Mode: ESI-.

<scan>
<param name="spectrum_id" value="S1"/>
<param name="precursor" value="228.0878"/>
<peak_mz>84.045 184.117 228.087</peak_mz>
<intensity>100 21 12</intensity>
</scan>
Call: Ion C10H14NO5-, likely [M-H]- of C10H15NO5; structure open.
Annotated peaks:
- 228.087 C10H14NO5- precursor
- 84.045 C4H6NO-

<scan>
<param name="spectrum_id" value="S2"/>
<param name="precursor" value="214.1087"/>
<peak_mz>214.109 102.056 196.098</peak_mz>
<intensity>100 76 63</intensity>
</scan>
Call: Ion C10H16NO4-, likely [M-H]- of C10H17NO4; structure open.
Annotated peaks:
- 214.109 C10H16NO4- precursor
- 196.098 C10H14NO3- (H2O lost)
- 102.056 C4H8NO2-
Chance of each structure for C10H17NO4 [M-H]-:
- 2-(3-methylbut-2-enylamino)pentanedioic acid, CC(C)=CCNC(CCC(=O)O)C(=O)O (8%)
- Fuscoatramide, CC(=CC(=O)NCCCC(=O)O)CCO (7%)
- none of these (85%)

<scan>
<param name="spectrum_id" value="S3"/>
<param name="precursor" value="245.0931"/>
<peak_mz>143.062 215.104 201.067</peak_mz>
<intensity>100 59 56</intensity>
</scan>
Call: Ion formula probably C13H13N2O3-.
Annotated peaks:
- 201.067 C11H9N2O2- (C2H4O lost)
- 143.062 C9H7N2-
